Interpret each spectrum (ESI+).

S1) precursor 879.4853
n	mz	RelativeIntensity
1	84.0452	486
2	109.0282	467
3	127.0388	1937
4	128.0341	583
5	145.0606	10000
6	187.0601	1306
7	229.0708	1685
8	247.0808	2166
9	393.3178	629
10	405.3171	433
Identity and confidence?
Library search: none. No confident formula. By mass alone: 145.0606 C5H9N2O3+, 128.0341 C5H6NO3+. tR 335 s.

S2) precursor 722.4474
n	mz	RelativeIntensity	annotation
1	99.0807	3357	C6H11O+
2	100.0760	3174	C5H10NO+
3	187.0600	4382	C8H11O5+
4	187.1479	6343	C14H19+
5	375.3042	7114	C28H39+
6	393.3146	10000	C28H41O+
7	422.3412	5400	C29H44NO+
8	440.3521	5210	C29H46NO2+
9	500.3731	3513	C31H50NO4+
10	704.4353	3169	C39H62NO10+ (H2O lost)
Identity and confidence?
Ion C39H64NO11+, likely [M+H]+ of C39H63NO11; structure open. tR 297 s.

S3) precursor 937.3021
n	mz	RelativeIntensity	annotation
1	85.0289	4126	C4H5O2+
2	103.0392	4592	C4H7O3+
3	109.0285	1313	C6H5O2+
4	127.0390	10000
5	145.0491	8843	C6H9O4+
6	163.0597	8452	C6H11O5+
7	253.0704	1205	C12H13O6+
8	271.0814	3782	C12H15O7+
9	289.0919	2357	C12H17O8+
10	307.1020	5327	C12H19O9+
What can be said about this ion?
Ion C36H57O28+, likely [M+H]+ of C36H56O28; structure open. tR 311 s.

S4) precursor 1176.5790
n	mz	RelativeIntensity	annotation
1	85.0289	4060	C4H5O2+
2	103.0392	4299	C4H7O3+
3	127.0389	10000
4	145.0494	8398	C6H9O4+
5	163.0598	7227	C6H11O5+
6	271.0810	2854	C12H15O7+
7	289.0913	2411	C12H17O8+
8	307.1014	3276	C12H19O9+
9	433.3092	4580	C30H41O2+
10	451.3204	4551	C30H43O3+
Identity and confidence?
Ion C56H90NO25+, likely [M+NH4]+ of C56H86O25; structure open. tR 331 s.

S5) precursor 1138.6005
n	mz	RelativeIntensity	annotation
1	85.0289	3801	C4H5O2+
2	97.0285	822	C5H5O2+
3	127.0388	2112
4	145.0494	6128	C6H9O4+
5	163.0598	3130	C6H11O5+
6	187.1476	1106	C14H19+
7	191.1791	704	C14H23+
8	325.1123	3374	C12H21O10+
9	437.3410	10000	C30H45O2+
10	455.3512	2549	C30H47O3+
Annotation?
Tentatively CC1(C)CCC2(C(=O)OC3OC(CO)C(O)C(O)C3O)C(O)CC3(C)C(=CCC4C5(C)CCC(OC6OC(CO)C(O)C(OC7OC(CO)C(O)C(OC8OC(CO)C(O)C(O)C8O)C7O)C6O)C(C)(C)C5CCC43C)C2C1 or a related isomer (C54H88O24, [M+NH4]+). tR 318 s.

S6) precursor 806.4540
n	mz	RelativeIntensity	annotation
1	85.0653	508	C5H9O+
2	253.1960	809	C19H25+
3	255.2114	1008	C19H27+
4	271.2048	486	C19H27O+
5	279.2104	1775	C21H27+
6	297.2210	7471	C21H29O+
7	315.2316	6567	C21H31O2+
8	333.2415	6807	C21H33O3+
9	351.2524	10000	C21H35O4+
10	583.8462	486
Which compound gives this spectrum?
Ion formula probably C39H68NO16+. tR 292 s.

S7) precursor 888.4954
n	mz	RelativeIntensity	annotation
1	95.0857	2355	C7H11+
2	161.1325	1256	C12H17+
3	187.1485	1155	C14H19+
4	201.1636	1581	C15H21+
5	253.1951	1333	C19H25+
6	295.2414	1266	C22H31+
7	321.2574	1230	C24H33+
8	415.2973	1176
9	433.3101	10000	C30H41O2+
10	451.3197	8789	C30H43O3+
Which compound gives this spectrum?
Ion C44H74NO17+, likely [M+NH4]+ of C44H70O17; structure open. tR 287 s.
Candidates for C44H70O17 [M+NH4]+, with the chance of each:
  0.15 CC(=O)OCC1(C)CCC2(C(=O)OC3OC(CO)C(O)C(O)C3O)CCC3(C)C(=CCC4C5(C)CC(O)C(OC6OC(CO)C(O)C(O)C6O)C(C)(CO)C5CCC43C)C2C1
  0.85 not listed

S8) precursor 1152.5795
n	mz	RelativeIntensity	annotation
1	85.0289	4209	C4H5O2+
2	127.0388	2520
3	145.0493	6426	C6H9O4+
4	163.0597	2849	C6H11O5+
5	179.1429	1249	C12H19O+
6	325.1118	3555	C12H21O10+
7	423.3250	3835	C29H43O2+
8	433.3095	8384	C30H41O2+
9	451.3199	10000	C30H43O3+
10	469.3316	4204	C30H45O4+
What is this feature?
Ion C54H90NO25+, likely [M+NH4]+ of C54H86O25; structure open. tR 289 s.
Candidates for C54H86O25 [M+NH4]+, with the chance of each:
  0.11 CC1(C)CCC2(C(=O)OC3OC(COC4OC(CO)C(O)C(O)C4O)C(O)C(O)C3OC3OC(CO)C(O)C(O)C3O)CCC3(C)C(=CCC4C5(C)CCC(O)C(C)(C(=O)OC6OC(CO)C(O)C(O)C6O)C5CCC43C)C2C1
  0.10 Glanduloside A, CC1(C)CCC2(C(=O)OC3OC(COC4OC(CO)C(O)C(O)C4O)C(O)C(OC4OC(CO)C(O)C(O)C4O)C3O)CCC3(C)C(=CCC4C5(C)CCC(O)C(C)(C(=O)OC6OC(CO)C(O)C(O)C6O)C5CCC43C)C2C1
  0.09 CC1(C)CCC2(C(=O)OC3OC(COC4OC(CO)C(O)C(O)C4OC4OC(CO)C(O)C(O)C4O)C(O)C(O)C3O)CCC3(C)C(=CCC4C5(C)CCC(OC6OC(CO)C(O)C(O)C6O)C(C)(C(=O)O)C5CCC43C)C2C1
  0.03 vaccaroid A, CC1(C)CCC2(C(=O)OC3OC(COC4OC(CO)C(O)C(O)C4OC4OC(CO)C(O)C(O)C4O)C(O)C(OC4OC(CO)C(O)C(O)C4O)C3O)CCC3(C)C(=CCC4C5(C)CCC(O)C(C)(C(=O)O)C5CCC43C)C2C1
  0.67 not listed

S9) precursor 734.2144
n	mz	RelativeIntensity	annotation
1	109.0285	2233	C6H5O2+
2	127.0388	1559
3	169.0493	687	C8H9O4+
4	177.0544	10000	C10H9O3+
5	303.0854	2534	C16H15O6+
6	411.0905	1562	C18H19O11+
Which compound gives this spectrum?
Ion C30H40NO20+, likely [M+NH4]+ of C30H36O20; structure open. tR 292 s.

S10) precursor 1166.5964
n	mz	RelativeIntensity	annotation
1	85.0288	7344	C4H5O2+
2	97.0287	2183	C5H5O2+
3	127.0389	4314
4	145.0494	10000	C6H9O4+
5	163.0599	3911	C6H11O5+
6	229.1945	730	C17H25+
7	295.1022	697	C11H19O9+
8	325.1125	2169	C12H21O10+
9	435.3251	8901	C30H43O2+
10	453.3355	3494	C30H45O3+
Annotation?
Tentatively COC(=O)C1(C)CCC2(C(=O)OC3OC(CO)C(O)C(O)C3O)CCC3(C)C(=CCC4C5(C)CCC(OC6OC(CO)C(O)C(O)C6OC6OC(CO)C(O)C(O)C6OC6OC(CO)C(O)C(O)C6O)C(C)(C)C5CCC43C)C2C1 or a related isomer (C55H88O25, [M+NH4]+). tR 296 s.

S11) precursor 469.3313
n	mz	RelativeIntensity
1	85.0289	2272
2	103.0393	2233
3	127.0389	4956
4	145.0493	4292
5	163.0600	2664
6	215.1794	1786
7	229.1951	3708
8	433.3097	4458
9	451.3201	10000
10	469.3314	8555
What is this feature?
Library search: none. Tentative formulas, best first: C30H45O4+ 0.88; C23H50O7P+ 0.09. Under C30H45O4+: assigned ions: 451.3201 C30H43O3+, 433.3097 C30H41O2+, 229.1951 C17H25+, 215.1794 C16H23+, 145.0493 C6H9O4+, 103.0393 C4H7O3+, 85.0289 C4H5O2+. Neutral losses: H2O to 451.3201, 2 H2O to 433.3097. tR 315 s.

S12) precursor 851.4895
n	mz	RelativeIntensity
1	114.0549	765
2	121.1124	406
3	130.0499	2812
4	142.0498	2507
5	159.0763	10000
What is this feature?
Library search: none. No confident formula. By mass alone: 159.0763 C6H11N2O3+, 142.0498 C6H8NO3+, 130.0499 C5H8NO3+, 114.0549 C5H8NO2+. tR 305 s.

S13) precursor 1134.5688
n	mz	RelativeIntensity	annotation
1	85.0288	4285	C4H5O2+
2	103.0392	4531	C4H7O3+
3	127.0390	10000
4	145.0494	9370	C6H9O4+
5	163.0599	8413	C6H11O5+
6	271.0808	3503	C12H15O7+
7	289.0912	2642	C12H17O8+
8	307.1018	4978	C12H19O9+
9	433.3096	3994	C30H41O2+
10	451.3199	4089	C30H43O3+
Identity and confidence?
Tentatively CC1(C)CCC2(C(=O)OC3OC(COC4OC(CO)C(O)C(O)C4O)C(O)C(OC4OC(COC(=O)CC(C)(O)CC(=O)O)C(O)C(O)C4O)C3O)CCC3(C)C(=CCC4C5(C)CCC(O)C(C)(C(=O)O)C5CCC43C)C2C1 or a related isomer (C54H84O24, [M+NH4]+). tR 306 s.
Candidates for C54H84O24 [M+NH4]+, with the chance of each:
  0.17 CC1(C)CCC2(C(=O)OC3OC(COC4OC(CO)C(O)C(O)C4O)C(O)C(OC4OC(COC(=O)CC(C)(O)CC(=O)O)C(O)C(O)C4O)C3O)CCC3(C)C(=CCC4C5(C)CCC(O)C(C)(C(=O)O)C5CCC43C)C2C1
  0.06 CC1(C)CCC2(C(=O)OC3OC(COC4OC(COC(=O)CC(C)(O)CC(=O)O)C(O)C(O)C4O)C(O)C(OC4OC(CO)C(O)C(O)C4O)C3O)CCC3(C)C(=CCC4C5(C)CCC(O)C(C)(C(=O)O)C5CCC43C)C2C1
  0.04 CC1(C)CCC2(C(=O)OC3OC(COC4OC(COC(=O)CC(C)(O)CC(=O)O)C(O)C(O)C4O)C(O)C(O)C3O)CCC3(C)C(=CCC4C5(C)CCC(OC6OC(CO)C(O)C(O)C6O)C(C)(C(=O)O)C5CCC43C)C2C1
  0.73 not listed

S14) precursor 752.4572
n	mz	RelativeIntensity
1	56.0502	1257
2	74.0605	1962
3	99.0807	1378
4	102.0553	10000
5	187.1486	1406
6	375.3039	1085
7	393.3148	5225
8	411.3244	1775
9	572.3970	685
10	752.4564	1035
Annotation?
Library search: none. Tentative formulas, best first: C40H66NO12+ 0.51. Under C40H66NO12+: assigned ions: 572.3970 C34H54NO6+, 411.3244 C28H43O2+, 393.3148 C28H41O+, 375.3039 C28H39+, 187.1486 C14H19+, 102.0553 C4H8NO2+, 99.0807 C6H11O+, 74.0605 C3H8NO+, 56.0502 C3H6N+. tR 283 s.

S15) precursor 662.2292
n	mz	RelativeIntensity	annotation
1	99.0443	848	C5H7O2+
2	109.0286	1917	C6H5O2+
3	127.0390	4863
4	177.0544	10000	C10H9O3+
5	195.0650	417	C10H11O4+
6	321.0964	1306	C16H17O7+
7	339.1069	7349	C16H19O8+
Annotation?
Tentatively COc1cc(C=CC(=O)OC2C(O)C(CO)OC2(COC(C)=O)OC2OC(COC(C)=O)C(O)C(O)C2OC(C)=O)ccc1O or a related isomer (C28H36O17, [M+NH4]+). tR 309 s.

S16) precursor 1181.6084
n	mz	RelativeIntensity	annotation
1	163.0599	10000	C6H11O5+
2	271.0808	5781	C12H15O7+
3	289.0914	4331	C12H17O8+
4	307.1015	8501	C12H19O9+
5	308.1052	5850	C19H16O4+•
6	309.1066	3389
7	435.3251	5923	C30H43O2+
8	436.3286	8726	C22H46NO7+
9	437.3313	5410	C29H43NO2+•
10	454.3387	3271	C22H48NO8+
What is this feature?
Ion formula probably C55H93N2O25+. Another ion of the same compound would help confirm this. tR 310 s.

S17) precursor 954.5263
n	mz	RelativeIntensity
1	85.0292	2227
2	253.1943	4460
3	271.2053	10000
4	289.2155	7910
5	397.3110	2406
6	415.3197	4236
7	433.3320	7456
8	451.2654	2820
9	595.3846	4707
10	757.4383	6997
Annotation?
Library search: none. No confident formula. By mass alone: 85.0292 C4H5O2+. tR 289 s.

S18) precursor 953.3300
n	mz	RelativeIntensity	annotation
1	85.0290	555	C4H5O2+
2	93.0701	717	C7H9+
3	121.1012	1865	C9H13+
4	149.0961	1254	C10H13O+
5	293.1380	584	C16H21O5+
6	311.1494	466	C16H23O6+
7	317.0651	10000	C16H13O7+
8	329.0654	1399	C17H13O7+
9	627.2081	856	C32H35O13+
Best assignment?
Ion C44H57O23+, likely [M+H]+ of C44H56O23; structure open. tR 292 s.

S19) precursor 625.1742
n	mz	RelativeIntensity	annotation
1	287.0735	1647	C10H16NaO8+
2	317.0651	3718
3	361.0887	10000	C16H18NaO8+
4	379.0979	453
5	625.1725	6333	precursor
What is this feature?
Ion C26H34NaO16+, likely [M+Na]+ of C26H34O16; structure open. tR 283 s.

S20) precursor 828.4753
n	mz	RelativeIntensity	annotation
1	95.0859	1263	C7H11+
2	132.0809	2054
3	178.0861	4656	C10H12NO2+
4	405.3145	1774	C29H41O+
5	421.3103	1039	C29H41O2+
6	423.3254	3762	C29H43O2+
7	433.3102	8867	C30H41O2+
8	451.3205	10000	C30H43O3+
9	469.3307	2043	C30H45O4+
10	828.4648	975
What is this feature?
Ion formula probably C42H70NO15+. tR 317 s.

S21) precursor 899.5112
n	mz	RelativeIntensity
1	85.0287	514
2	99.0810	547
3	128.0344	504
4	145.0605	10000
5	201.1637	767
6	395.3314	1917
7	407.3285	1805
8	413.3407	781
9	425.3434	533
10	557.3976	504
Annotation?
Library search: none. No confident formula. By mass alone: 145.0605 C5H9N2O3+, 128.0344 C5H6NO3+, 99.0810 C6H11O+, 85.0287 C4H5O2+. tR 297 s.

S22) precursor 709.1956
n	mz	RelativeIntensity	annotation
1	127.0390	701
2	167.0317	1525	C6H8NaO4+
3	199.0361	1592	C10H8NaO3+
4	259.0591	894
5	329.0836	2360	C12H18NaO9+
6	398.8904	784
7	403.0995	4006	C18H20NaO9+
8	427.2225	725
9	442.5420	755
10	709.1947	10000	precursor
What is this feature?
Ion formula probably C30H38NaO18+. tR 333 s.
Candidates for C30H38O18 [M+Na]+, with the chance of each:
  0.16 COc1cc(C=CC(=O)OCC2OC(COC(C)=O)(OC3OC(COC(C)=O)C(OC(C)=O)C(O)C3OC(C)=O)C(O)C2O)ccc1O
  0.10 COc1cc(C=CC(=O)OC2C(O)C(CO)OC2(COC(C)=O)OC2OC(COC(C)=O)C(O)C(OC(C)=O)C2OC(C)=O)ccc1O
  0.74 not listed

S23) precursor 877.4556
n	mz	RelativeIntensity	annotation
1	185.0421	306	C6H10NaO5+
2	655.3809	3042	C36H56NaO9+
3	715.4013	7114	C38H60NaO11+ (C6H10O5 lost)
4	877.4542	10000	precursor
Identity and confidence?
Ion formula probably C44H70NaO16+. tR 323 s.

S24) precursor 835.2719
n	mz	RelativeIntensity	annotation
1	85.0289	5078	C4H5O2+
2	103.0393	4746	C4H7O3+
3	109.0288	1693	C6H5O2+
4	127.0390	9365
5	145.0494	10000	C6H9O4+
6	145.0607	2932
7	163.0598	8442	C6H11O5+
8	205.0703	4341	C8H13O6+
9	271.0809	2637	C12H15O7+
10	307.1029	2443	C12H19O9+
Which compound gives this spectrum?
Ion formula probably C32H51O25+. tR 315 s.

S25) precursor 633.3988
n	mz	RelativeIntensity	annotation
1	95.0861	2181	C7H11+
2	109.1011	1833	C8H13+
3	145.1013	1887	C11H13+
4	161.1324	2197	C12H17+
5	187.1487	1783	C14H19+
6	215.1790	1370	C16H23+
7	227.1796	1388	C17H23+
8	253.1935	1549
9	423.3257	7764	C29H43O2+
10	435.3265	10000	C30H43O2+ (C6H14O7 lost)
Best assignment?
Ion formula probably C36H57O9+. tR 304 s.

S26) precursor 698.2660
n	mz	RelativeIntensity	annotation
1	127.0388	693
2	137.0595	3813	C8H9O2+
3	179.0701	10000	C10H11O3+
4	203.0700	572	C12H11O3+
5	287.0923	657	C16H15O5+
6	323.1115	1683	C16H19O7+
Which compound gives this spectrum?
Ion formula probably C32H44NO16+. Another ion of the same compound would help confirm this. tR 285 s.

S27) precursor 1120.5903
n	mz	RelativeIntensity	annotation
1	85.0288	4126	C4H5O2+
2	97.0287	1252	C5H5O2+
3	103.0392	4480	C4H7O3+
4	127.0389	9346
5	145.0493	9800	C6H9O4+
6	163.0598	10000	C6H11O5+
7	271.0807	3860	C12H15O7+
8	289.0913	3237	C12H17O8+
9	307.1017	6465	C12H19O9+
10	437.3408	3032	C30H45O2+
What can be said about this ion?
Ion formula probably C54H90NO23+. tR 335 s.

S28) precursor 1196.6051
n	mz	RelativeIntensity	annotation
1	85.0288	7378	C4H5O2+
2	97.0287	1915	C5H5O2+
3	109.0287	742	C6H5O2+
4	127.0389	3867
5	145.0493	10000	C6H9O4+
6	163.0598	4500	C6H11O5+
7	201.1636	784	C15H21+
8	325.1123	2690	C12H21O10+
9	435.3251	9165	C30H43O2+
10	453.3360	3850	C30H45O3+
What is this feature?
Tentatively CC(=O)OCC1(C)C(OC2OC(CO)C(O)C(OC3OC(CO)C(O)C(O)C3O)C2O)C(O)CC2(C)C1CCC1(C)C2CC=C2C3CC(C)(C)CCC3(C(=O)OC3OC(COC4OC(CO)C(O)C(O)C4O)C(O)C(O)C3O)CCC21C or a related isomer (C56H90O26, [M+NH4]+). tR 283 s.

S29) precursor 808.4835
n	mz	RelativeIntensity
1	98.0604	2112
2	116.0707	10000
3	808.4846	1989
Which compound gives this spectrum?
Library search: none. No confident formula. By mass alone: 116.0707 C5H10NO2+, 98.0604 C5H8NO+. tR 305 s.

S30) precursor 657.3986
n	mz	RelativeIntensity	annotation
1	85.0289	1218	C4H5O2+
2	95.0860	1138	C7H11+
3	109.0282	1473	C6H5O2+
4	127.0387	2496
5	185.1320	1249	C14H17+
6	187.0597	1704	C8H11O5+
7	187.1482	1467	C14H19+
8	229.1947	2231	C17H25+
9	435.3249	10000	C30H43O2+
10	453.3342	1232
What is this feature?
Ion formula probably C38H57O9+. tR 330 s.

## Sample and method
Source: Hechtia texensis
Mass spectrometer: Orbitrap Fusion
Material: flower
Setting: botanical garden, adult live plants
Project: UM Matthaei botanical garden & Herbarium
Tags: Plant peptides
